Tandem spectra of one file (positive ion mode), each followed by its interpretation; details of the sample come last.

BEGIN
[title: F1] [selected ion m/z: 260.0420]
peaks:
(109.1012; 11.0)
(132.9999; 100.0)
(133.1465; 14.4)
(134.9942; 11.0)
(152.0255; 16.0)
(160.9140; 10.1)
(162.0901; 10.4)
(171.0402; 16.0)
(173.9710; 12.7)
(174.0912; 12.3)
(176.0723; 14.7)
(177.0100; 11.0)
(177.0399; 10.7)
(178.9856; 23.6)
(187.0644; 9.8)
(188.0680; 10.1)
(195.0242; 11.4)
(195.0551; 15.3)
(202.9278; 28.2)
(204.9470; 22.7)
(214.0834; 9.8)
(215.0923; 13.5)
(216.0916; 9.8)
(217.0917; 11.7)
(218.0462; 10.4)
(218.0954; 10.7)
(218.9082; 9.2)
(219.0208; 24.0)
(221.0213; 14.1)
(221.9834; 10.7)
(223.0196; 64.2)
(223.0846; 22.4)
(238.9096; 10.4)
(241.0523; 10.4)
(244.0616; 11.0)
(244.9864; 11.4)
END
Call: Small ions: 171.0402 C6H7N2O4+. No confident formula. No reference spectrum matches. It comes off at 2.1 min.

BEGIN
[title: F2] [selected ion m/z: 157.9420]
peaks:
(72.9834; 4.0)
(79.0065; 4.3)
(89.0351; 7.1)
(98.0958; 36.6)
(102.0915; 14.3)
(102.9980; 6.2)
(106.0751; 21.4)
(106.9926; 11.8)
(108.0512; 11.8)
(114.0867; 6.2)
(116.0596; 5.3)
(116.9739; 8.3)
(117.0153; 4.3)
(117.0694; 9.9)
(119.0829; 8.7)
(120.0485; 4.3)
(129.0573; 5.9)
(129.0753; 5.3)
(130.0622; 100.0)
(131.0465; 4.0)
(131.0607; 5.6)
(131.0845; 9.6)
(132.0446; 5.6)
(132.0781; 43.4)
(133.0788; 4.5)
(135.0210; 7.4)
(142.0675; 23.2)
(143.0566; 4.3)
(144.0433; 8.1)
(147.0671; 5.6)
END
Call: No confident formula. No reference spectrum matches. It comes off at 2.1 min.

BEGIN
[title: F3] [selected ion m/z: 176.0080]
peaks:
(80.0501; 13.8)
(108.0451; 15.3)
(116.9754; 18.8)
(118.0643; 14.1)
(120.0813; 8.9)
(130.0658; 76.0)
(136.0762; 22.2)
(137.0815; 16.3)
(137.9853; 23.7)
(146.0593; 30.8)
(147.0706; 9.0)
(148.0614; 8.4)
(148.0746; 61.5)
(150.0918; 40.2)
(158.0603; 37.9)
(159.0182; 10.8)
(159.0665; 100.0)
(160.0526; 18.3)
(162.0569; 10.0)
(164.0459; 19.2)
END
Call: No confident formula. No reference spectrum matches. It comes off at 2.1 min.

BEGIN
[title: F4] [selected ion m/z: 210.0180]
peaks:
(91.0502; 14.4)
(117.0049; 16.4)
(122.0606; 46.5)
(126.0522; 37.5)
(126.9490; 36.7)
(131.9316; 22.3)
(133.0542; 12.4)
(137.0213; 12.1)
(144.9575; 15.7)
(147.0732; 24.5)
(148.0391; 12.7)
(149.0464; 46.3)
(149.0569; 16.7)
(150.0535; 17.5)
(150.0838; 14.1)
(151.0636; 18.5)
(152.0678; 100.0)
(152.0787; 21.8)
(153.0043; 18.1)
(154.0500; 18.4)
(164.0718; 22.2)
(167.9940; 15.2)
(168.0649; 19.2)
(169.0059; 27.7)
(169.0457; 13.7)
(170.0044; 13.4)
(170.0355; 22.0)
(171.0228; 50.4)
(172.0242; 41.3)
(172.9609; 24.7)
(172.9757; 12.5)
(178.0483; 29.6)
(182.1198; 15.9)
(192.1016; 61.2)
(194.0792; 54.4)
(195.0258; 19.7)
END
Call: No confident formula. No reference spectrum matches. It comes off at 2.2 min.

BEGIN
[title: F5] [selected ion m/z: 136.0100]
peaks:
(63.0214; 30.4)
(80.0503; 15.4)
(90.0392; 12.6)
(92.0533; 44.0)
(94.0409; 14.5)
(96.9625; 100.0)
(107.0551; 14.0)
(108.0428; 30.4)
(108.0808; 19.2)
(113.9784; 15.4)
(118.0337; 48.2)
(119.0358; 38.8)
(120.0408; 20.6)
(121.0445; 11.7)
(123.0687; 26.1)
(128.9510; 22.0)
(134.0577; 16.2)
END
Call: No confident formula. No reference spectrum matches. It comes off at 2.2 min.

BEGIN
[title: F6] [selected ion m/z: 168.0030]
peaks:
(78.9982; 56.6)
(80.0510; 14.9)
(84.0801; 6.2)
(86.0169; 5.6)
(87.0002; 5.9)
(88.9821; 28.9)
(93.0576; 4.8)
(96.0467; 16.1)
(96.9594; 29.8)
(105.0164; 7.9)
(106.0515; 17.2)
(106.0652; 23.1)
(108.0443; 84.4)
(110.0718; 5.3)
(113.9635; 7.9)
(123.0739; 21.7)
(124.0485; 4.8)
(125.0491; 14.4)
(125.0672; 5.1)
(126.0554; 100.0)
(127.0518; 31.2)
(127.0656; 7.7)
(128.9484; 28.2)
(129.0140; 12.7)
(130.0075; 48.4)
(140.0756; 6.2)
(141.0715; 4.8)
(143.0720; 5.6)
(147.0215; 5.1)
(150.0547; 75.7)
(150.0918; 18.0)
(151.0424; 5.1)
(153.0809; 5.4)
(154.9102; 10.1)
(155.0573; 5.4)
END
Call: No confident formula. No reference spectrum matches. It comes off at 2.2 min.

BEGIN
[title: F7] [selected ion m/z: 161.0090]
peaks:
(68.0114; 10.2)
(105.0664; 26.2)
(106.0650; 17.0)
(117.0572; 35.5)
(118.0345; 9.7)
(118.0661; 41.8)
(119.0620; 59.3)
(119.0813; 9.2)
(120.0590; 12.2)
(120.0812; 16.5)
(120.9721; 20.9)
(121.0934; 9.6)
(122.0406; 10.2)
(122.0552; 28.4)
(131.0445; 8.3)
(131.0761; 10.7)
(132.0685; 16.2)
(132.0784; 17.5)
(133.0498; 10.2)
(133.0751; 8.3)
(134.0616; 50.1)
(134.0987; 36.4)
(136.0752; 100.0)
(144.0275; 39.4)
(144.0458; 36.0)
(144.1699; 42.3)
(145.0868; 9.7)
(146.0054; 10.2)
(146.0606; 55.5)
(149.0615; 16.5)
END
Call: No confident formula. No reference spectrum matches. It comes off at 2.2 min.

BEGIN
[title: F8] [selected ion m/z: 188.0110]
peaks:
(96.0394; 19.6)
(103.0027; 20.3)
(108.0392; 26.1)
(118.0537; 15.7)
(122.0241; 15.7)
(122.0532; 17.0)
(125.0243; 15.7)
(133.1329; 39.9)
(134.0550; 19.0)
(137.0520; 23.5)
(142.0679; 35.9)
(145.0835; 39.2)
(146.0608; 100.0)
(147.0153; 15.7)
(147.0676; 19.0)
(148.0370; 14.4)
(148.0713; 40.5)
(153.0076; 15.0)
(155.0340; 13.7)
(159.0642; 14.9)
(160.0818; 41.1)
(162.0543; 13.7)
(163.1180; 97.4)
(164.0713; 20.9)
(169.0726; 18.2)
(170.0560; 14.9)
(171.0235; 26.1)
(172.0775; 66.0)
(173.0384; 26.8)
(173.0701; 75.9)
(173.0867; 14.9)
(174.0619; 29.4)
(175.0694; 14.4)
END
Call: Small ions: 125.0243 C6H5O3+. No confident formula. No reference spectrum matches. It comes off at 2.2 min.

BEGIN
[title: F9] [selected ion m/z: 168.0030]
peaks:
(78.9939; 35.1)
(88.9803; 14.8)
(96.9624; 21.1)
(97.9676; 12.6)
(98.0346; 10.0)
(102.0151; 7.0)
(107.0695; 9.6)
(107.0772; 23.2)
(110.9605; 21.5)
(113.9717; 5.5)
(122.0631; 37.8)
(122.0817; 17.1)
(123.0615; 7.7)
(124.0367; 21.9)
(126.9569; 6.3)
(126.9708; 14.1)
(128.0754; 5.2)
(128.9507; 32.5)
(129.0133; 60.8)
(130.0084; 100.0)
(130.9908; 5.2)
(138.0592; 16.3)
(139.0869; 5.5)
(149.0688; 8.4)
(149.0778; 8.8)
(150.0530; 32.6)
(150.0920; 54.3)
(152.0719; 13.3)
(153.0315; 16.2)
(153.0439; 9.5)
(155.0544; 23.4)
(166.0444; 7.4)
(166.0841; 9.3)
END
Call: No confident formula. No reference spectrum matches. It comes off at 2.2 min.

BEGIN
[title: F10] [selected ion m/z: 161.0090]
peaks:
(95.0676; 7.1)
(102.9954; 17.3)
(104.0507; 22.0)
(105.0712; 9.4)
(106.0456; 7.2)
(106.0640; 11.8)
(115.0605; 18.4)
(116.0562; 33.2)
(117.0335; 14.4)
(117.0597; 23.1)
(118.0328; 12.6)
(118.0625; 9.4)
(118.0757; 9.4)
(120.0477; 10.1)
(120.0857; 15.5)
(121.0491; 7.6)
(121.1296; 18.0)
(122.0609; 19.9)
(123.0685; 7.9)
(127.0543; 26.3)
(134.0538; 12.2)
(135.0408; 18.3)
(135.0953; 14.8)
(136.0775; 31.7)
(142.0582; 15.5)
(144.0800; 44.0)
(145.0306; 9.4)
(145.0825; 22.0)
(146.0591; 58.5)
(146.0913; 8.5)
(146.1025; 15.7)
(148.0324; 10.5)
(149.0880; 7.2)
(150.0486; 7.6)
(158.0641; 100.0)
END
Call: No confident formula. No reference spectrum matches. It comes off at 2.2 min.

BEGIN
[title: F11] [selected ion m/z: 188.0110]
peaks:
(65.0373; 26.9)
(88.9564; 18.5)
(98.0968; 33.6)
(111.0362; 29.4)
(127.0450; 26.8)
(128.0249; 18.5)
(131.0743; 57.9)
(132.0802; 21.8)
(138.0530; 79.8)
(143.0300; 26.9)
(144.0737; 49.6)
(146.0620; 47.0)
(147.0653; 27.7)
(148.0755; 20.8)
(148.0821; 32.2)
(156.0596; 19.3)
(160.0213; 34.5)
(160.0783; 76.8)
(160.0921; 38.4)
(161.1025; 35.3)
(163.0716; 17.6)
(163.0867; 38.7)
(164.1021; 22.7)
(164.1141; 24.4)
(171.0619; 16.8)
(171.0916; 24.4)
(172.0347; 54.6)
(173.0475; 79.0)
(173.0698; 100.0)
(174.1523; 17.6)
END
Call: No confident formula. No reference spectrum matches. It comes off at 2.2 min.

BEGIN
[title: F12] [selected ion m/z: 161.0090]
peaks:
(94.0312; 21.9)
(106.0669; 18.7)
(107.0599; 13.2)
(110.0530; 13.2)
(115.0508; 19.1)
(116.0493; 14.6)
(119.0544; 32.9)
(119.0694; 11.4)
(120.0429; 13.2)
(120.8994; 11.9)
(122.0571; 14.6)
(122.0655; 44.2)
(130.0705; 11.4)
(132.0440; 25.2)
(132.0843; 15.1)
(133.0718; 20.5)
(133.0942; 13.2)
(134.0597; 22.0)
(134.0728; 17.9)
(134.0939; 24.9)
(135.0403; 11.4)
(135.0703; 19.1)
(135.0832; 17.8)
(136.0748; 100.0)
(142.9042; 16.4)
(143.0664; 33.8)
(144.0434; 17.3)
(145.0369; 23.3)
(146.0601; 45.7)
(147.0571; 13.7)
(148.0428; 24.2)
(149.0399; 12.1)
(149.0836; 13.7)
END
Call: No confident formula. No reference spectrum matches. It comes off at 2.2 min.

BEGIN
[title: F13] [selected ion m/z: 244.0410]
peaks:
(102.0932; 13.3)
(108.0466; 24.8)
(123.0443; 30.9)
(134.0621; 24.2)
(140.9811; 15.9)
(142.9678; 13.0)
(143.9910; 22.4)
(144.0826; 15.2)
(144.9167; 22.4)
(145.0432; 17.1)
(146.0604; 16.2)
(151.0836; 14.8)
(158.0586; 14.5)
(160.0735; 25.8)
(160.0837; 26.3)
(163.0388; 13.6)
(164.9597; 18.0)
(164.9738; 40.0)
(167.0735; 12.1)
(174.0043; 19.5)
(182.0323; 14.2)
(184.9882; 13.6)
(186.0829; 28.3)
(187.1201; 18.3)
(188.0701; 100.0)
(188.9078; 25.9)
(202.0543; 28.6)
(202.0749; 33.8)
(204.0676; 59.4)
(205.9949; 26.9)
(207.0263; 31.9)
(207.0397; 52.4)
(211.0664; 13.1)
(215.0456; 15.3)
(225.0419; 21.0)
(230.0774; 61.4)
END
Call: No confident formula. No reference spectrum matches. It comes off at 2.2 min.

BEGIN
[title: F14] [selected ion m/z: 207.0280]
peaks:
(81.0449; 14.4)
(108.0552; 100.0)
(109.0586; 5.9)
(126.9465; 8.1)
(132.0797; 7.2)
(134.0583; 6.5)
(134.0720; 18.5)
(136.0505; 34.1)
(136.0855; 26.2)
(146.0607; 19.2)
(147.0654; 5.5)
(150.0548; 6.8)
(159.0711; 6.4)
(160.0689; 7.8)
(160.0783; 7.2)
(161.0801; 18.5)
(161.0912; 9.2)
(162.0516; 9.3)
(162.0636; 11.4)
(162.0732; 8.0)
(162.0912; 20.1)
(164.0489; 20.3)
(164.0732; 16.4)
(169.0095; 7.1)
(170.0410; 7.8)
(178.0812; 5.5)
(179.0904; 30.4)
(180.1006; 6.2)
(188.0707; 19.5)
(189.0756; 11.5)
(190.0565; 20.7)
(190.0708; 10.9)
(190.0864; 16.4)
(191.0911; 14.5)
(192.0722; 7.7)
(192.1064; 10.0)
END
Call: No confident formula. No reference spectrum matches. It comes off at 2.2 min.

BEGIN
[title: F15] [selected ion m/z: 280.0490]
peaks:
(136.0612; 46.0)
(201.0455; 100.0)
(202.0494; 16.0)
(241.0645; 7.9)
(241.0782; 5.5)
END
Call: Formula candidates: C9H14NO7S+, score 0.13. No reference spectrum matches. It comes off at 2.2 min.

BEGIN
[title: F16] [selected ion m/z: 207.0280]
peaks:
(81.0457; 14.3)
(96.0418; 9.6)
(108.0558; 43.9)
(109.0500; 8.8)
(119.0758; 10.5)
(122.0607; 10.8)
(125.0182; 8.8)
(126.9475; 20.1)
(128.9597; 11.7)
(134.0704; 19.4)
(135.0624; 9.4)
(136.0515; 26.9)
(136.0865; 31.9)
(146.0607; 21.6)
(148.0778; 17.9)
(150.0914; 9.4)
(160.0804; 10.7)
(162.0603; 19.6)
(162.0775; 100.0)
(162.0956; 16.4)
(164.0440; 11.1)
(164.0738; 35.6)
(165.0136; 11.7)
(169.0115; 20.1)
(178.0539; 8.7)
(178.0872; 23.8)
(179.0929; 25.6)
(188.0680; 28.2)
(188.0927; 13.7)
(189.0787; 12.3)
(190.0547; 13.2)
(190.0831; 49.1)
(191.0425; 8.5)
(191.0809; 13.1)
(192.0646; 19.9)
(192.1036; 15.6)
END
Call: No confident formula. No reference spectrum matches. It comes off at 2.2 min.

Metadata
Organism or sample type: Lecanicillium psalliotae
Acquired on: Xevo TQ MS
Strain: H35
Medium: coffee
Project: L psaliote H35 pure compared on three substrates
